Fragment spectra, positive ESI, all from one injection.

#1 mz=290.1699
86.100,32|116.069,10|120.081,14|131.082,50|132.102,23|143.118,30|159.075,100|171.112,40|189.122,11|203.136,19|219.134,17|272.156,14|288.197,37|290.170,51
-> The ion is C12H24N3O5+. This scan alone may not settle the call. Elutes at 106 s.

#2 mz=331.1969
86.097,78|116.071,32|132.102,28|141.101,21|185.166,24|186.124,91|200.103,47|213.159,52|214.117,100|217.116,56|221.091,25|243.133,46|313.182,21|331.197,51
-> Ion C14H27N4O5+, likely [M+H]+ of C14H26N4O5; structure open. Elutes at 106 s.
Peak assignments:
m/z 86.097 C5H12N+
m/z 116.071 C5H10NO2+
m/z 132.102 C6H14NO2+
m/z 185.166 C10H21N2O+
m/z 186.124 C8H16N3O2+
m/z 200.103 C8H14N3O3+
m/z 213.159 C11H21N2O2+
m/z 221.091 C11H13N2O3+
m/z 243.133 C11H19N2O4+ (loss of C3H8N2O)
m/z 331.197 precursor

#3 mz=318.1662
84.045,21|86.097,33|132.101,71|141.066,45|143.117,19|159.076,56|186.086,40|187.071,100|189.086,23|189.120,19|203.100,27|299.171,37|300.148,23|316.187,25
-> Ion C13H24N3O6+, likely [M+H]+ of C13H23N3O6; structure open. This scan alone may not settle the call. Elutes at 106 s.
Peak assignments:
m/z 84.045 C4H6NO+
m/z 86.097 C5H12N+
m/z 132.101 C6H14NO2+
m/z 141.066 C6H9N2O2+
m/z 159.076 C6H11N2O3+
m/z 186.086 C7H12N3O3+
m/z 187.071 C7H11N2O4+
m/z 189.086 C7H13N2O4+

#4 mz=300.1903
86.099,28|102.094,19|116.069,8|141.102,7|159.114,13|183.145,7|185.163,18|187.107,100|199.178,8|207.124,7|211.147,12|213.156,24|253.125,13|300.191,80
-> The ion is C14H26N3O4+. This scan alone may not settle the call. Elutes at 106 s.

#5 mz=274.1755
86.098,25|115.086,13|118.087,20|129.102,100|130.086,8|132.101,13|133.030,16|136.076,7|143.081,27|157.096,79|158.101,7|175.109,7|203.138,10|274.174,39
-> Ion C12H24N3O4+, likely [M+H]+ of C12H23N3O4; structure open. This scan alone may not settle the call. Elutes at 107 s.
Ranked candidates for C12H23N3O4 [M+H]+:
Ala-Ala-Leu, CC(C)CC(NC(=O)C(C)NC(=O)C(C)N)C(=O)O 0.31
Ala-Ala-Ile, CCC(C)C(NC(=O)C(C)NC(=O)C(C)N)C(=O)O 0.06
not listed 0.63
Peak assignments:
m/z 118.087 C5H12NO2+
m/z 129.102 C6H13N2O+
m/z 130.086 C6H12NO2+
m/z 136.076 C8H10NO+
m/z 143.081 C6H11N2O2+
m/z 157.096 C7H13N2O2+
m/z 175.109 C7H15N2O3+ (loss of C5H9NO)
m/z 274.174 precursor

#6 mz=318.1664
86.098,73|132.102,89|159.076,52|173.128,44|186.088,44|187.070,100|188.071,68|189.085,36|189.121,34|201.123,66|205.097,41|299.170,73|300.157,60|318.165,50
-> Ion C13H24N3O6+, likely [M+H]+ of C13H23N3O6; structure open. Elutes at 107 s.
Peak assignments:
m/z 132.102 C6H14NO2+
m/z 159.076 C6H11N2O3+
m/z 173.128 C8H17N2O2+
m/z 186.088 C7H12N3O3+
m/z 188.071 C11H10NO2+
m/z 201.123 C9H17N2O3+
m/z 205.097 C11H13N2O2+
m/z 300.157 C13H22N3O5+ (loss of H2O)
m/z 318.165 precursor

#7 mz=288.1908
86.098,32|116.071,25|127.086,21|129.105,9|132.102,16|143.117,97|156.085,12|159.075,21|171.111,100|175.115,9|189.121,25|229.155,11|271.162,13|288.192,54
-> Ion formula probably C13H26N3O4+. This scan alone may not settle the call. Elutes at 109 s.

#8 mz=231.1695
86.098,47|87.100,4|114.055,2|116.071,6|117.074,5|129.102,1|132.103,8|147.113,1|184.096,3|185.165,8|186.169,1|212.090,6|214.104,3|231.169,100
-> The ion is C11H23N2O3+. This scan alone may not settle the call. Elutes at 110 s.

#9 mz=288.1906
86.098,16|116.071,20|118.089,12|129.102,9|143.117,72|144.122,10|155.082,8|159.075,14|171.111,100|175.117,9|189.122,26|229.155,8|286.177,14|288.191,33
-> Ion formula probably C13H26N3O4+. This scan alone may not settle the call. Elutes at 110 s.

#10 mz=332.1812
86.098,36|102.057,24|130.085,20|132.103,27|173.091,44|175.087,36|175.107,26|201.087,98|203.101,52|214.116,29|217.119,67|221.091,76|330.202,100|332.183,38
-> Ion C14H26N3O6+, likely [M+H]+ of C14H25N3O6; structure open. Elutes at 111 s.
Peak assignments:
m/z 130.085 C6H12NO2+
m/z 132.103 C6H14NO2+
m/z 175.087 C10H11N2O+
m/z 175.107 C7H15N2O3+
m/z 201.087 C8H13N2O4+
m/z 217.119 C9H17N2O4+
m/z 332.183 precursor

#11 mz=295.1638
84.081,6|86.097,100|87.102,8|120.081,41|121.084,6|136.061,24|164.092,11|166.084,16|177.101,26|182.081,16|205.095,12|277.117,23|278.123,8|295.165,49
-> Ion C15H23N2O4+, likely [M+H]+ of C15H22N2O4; structure open. This scan alone may not settle the call. Elutes at 111 s.
Ranked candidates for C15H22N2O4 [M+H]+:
H-Leu-Tyr-OH, CC(C)CC(N)C(=O)NC(Cc1ccc(O)cc1)C(=O)O 0.11
Ile-Tyr, CCC(C)C(N)C(=O)NC(Cc1ccc(O)cc1)C(=O)O 0.07
not listed 0.82
Peak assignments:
m/z 84.081 C5H10N+
m/z 86.097 C5H12N+
m/z 120.081 C8H10N+
m/z 136.061 C4H10NO4+
m/z 164.092 C6H14NO4+
m/z 182.081 C9H12NO3+
m/z 295.165 precursor

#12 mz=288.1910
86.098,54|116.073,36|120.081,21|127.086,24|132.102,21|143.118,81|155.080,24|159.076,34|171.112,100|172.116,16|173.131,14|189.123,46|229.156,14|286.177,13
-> By mass alone: 159.076 C6H11N2O3+, 143.118 C7H15N2O+. Elutes at 111 s.

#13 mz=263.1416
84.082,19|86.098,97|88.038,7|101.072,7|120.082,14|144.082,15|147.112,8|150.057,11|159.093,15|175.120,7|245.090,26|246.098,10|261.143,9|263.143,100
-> The ion is C11H23N2O3S+. This scan alone may not settle the call. Elutes at 111 s.

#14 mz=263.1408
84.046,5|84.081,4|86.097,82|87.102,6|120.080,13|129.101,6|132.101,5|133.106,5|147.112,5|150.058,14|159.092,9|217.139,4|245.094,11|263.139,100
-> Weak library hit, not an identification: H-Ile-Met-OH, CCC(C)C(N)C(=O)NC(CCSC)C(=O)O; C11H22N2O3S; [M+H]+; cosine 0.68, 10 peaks. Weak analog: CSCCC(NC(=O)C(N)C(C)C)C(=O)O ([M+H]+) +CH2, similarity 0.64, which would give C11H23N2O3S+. Candidate ion formulas, none certain: C11H23N2O3S+ (61% of fragment height). If right, neutral C11H22N2O3S, [M+H]+. Assuming C11H23N2O3S+: assigned ions: 159.092 C10H11N2+, 150.058 C5H12NO2S+, 132.101 C6H14NO2+, 120.080 C8H10N+, 86.097 C5H12N+, 84.081 C5H10N+. Elutes at 112 s.

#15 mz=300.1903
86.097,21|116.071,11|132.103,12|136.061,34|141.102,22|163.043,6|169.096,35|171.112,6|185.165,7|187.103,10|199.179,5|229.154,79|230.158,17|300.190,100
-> By mass alone: 116.071 C5H10NO2+, 86.097 C5H12N+. Possible markers: 86.097 (leucine or isoleucine immonium). Elutes at 112 s.

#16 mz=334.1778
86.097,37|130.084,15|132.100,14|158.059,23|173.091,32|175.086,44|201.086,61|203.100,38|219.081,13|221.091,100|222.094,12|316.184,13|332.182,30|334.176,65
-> Ion formula probably C14H26N3O6+. What was isolated is the M+2 isotope of that ion. Elutes at 113 s.

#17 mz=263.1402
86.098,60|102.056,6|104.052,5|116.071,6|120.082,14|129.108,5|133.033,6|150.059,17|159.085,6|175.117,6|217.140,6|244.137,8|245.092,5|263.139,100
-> By mass alone: 120.082 C8H10N+, 116.071 C5H10NO2+, 102.056 C4H8NO2+. Possible markers: 120.082 (phenylalanine immonium). Elutes at 113 s.

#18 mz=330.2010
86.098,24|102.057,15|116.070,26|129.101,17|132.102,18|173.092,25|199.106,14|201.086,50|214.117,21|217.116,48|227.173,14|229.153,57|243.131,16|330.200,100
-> Ion formula probably C15H28N3O5+. This scan alone may not settle the call. Elutes at 113 s.

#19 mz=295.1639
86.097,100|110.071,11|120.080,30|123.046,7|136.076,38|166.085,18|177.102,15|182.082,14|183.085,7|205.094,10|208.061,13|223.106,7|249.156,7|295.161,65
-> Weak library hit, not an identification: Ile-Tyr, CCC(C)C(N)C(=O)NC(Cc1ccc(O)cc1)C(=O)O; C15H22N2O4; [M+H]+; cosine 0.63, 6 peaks. Candidate ion formulas, none certain: C15H23N2O4+ (46% of fragment height). If right, neutral C15H22N2O4, [M+H]+. Assuming C15H23N2O4+: assigned ions: 208.061 C10H10NO4+, 182.082 C9H12NO3+, 177.102 C10H13N2O+, 136.076 C8H10NO+, 86.097 C5H12N+. Elutes at 113 s.

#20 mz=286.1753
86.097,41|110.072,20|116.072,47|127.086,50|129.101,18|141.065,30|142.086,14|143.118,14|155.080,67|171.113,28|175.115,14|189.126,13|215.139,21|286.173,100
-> By mass alone: 143.118 C7H15N2O+, 141.065 C6H9N2O2+, 116.072 C5H10NO2+, 86.097 C5H12N+. Possible markers: 86.097 (leucine or isoleucine immonium). Elutes at 114 s.

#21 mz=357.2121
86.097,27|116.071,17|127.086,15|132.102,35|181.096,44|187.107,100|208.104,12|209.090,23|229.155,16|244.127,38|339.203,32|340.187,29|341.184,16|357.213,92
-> Ion formula probably C16H29N4O5+. Elutes at 114 s.
Peak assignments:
m/z 86.097 C5H12N+
m/z 116.071 C5H10NO2+
m/z 127.086 C6H11N2O+
m/z 132.102 C6H14NO2+
m/z 181.096 C9H13N2O2+
m/z 187.107 C8H15N2O3+
m/z 229.155 C11H21N2O3+
m/z 339.203 C16H27N4O4+ (loss of H2O)
m/z 340.187 C16H26N3O5+ (loss of NH3)
m/z 341.184 C15H25N4O5+ (loss of CH4)
m/z 357.213 precursor

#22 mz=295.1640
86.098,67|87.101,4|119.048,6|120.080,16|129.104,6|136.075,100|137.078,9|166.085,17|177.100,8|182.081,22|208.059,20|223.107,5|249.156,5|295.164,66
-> Tentatively H-Tyr-Leu-OH, CC(C)CC(NC(=O)C(N)Cc1ccc(O)cc1)C(=O)O or a related isomer (C15H22N2O4, [M+H]+). Class: Carboxylic acids and derivatives. This scan alone may not settle the call. Elutes at 114 s.
Ranked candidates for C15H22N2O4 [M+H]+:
H-Leu-Tyr-OH, CC(C)CC(N)C(=O)NC(Cc1ccc(O)cc1)C(=O)O 0.29
H-Tyr-Leu-OH, CC(C)CC(NC(=O)C(N)Cc1ccc(O)cc1)C(=O)O 0.10
H-Tyr-Ile-OH, CCC(C)C(NC(=O)C(N)Cc1ccc(O)cc1)C(=O)O 0.07
CCCCC(NC(=O)C(N)Cc1ccc(O)cc1)C(=O)O 0.03
not listed 0.51
Peak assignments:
m/z 136.075 C8H10NO+
m/z 182.081 C9H12NO3+
m/z 223.107 C11H15N2O3+ (loss of C4H8O)
m/z 295.164 precursor

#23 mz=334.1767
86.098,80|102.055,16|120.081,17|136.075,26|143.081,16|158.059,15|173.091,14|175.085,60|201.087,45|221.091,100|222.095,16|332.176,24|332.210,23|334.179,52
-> Ion C17H24N3O4+, likely [M+H]+ of C17H23N3O4; structure open. This scan alone may not settle the call. Elutes at 115 s.
Peak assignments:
m/z 102.055 C4H8NO2+
m/z 120.081 C8H10N+
m/z 143.081 C6H11N2O2+
m/z 158.059 C10H8NO+
m/z 173.091 C7H13N2O3+
m/z 201.087 C8H13N2O4+
m/z 221.091 C11H13N2O3+
m/z 334.179 precursor

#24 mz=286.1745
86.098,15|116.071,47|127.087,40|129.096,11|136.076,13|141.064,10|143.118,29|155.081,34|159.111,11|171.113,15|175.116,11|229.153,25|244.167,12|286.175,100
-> The ion is C13H24N3O4+. This scan alone may not settle the call. Elutes at 115 s.

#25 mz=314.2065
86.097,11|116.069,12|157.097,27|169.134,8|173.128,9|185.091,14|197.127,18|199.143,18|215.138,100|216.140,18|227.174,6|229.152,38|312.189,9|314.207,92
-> Ion C15H28N3O4+, likely [M+H]+ of C15H27N3O4; structure open. Elutes at 115 s.
Peak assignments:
m/z 86.097 C5H12N+
m/z 157.097 C7H13N2O2+
m/z 169.134 C9H17N2O+
m/z 173.128 C8H17N2O2+
m/z 185.091 C8H13N2O3+
m/z 199.143 C10H19N2O2+
m/z 215.138 C10H19N2O3+ (loss of C5H9NO)
m/z 227.174 C12H23N2O2+ (loss of C3H5NO2)
m/z 314.207 precursor

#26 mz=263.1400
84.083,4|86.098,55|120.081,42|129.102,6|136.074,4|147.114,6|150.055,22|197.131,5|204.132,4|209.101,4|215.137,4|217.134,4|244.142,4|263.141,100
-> Ion formula probably C14H19N2O3+. May be an in-source fragment. Elutes at 115 s.
Peak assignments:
m/z 120.081 C8H10N+
m/z 129.102 C6H13N2O+
m/z 147.114 C6H15N2O2+
m/z 150.055 C8H8NO2+
m/z 217.134 C13H17N2O+ (loss of CH2O2)
m/z 263.141 precursor

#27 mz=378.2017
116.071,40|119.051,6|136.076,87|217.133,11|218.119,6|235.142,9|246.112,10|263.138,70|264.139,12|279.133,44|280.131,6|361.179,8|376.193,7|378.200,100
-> Candidate ion formulas, none certain: C19H28N3O5+ (74% of fragment height). If right, neutral C19H27N3O5, [M+H]+. Assuming C19H28N3O5+: assigned ions: 279.133 C14H19N2O4+, 263.138 C14H19N2O3+, 246.112 C14H16NO3+, 217.133 C13H17N2O+, 136.076 C8H10NO+, 116.071 C5H10NO2+. Elutes at 116 s.

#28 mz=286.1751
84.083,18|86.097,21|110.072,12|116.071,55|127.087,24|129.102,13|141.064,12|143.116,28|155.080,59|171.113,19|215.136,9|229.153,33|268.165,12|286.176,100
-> Ion C13H24N3O4+, likely [M+H]+ of C13H23N3O4; structure open. Elutes at 116 s.

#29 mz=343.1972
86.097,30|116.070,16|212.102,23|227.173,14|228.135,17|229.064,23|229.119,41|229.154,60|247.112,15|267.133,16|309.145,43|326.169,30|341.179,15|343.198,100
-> Ion formula probably C15H27N4O5+. Elutes at 116 s.
Ranked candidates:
Asn-Pro-Ile, CCC(C)C(NC(=O)C1CCCN1C(=O)C(N)CC(N)=O)C(=O)O as [M+H]+ 0.19
CCC(C)C(NC(=O)C(NC(=O)C(N)CC(N)=O)C(C)CO)C(=O)O as [M+H-H2O]+ (in silico) 0.04
not listed 0.77
Peak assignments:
m/z 86.097 C5H12N+
m/z 116.070 C5H10NO2+
m/z 212.102 C9H14N3O3+
m/z 228.135 C10H18N3O3+
m/z 229.119 C10H17N2O4+
m/z 229.154 C11H21N2O3+
m/z 267.133 C13H19N2O4+ (loss of C2H8N2O)
m/z 343.198 precursor

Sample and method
Sample origin: Mus musculus
Instrument: maXis
Sample: treatment: high-fat diet; extract: ethanol-water (9:1); health: NASH driven HCC, TGFbrko; material: feces; method: reverse phase C18, ESI positive, maXis Impact HD; strain: FVB; time: 5 months; antibiotics: none
Title: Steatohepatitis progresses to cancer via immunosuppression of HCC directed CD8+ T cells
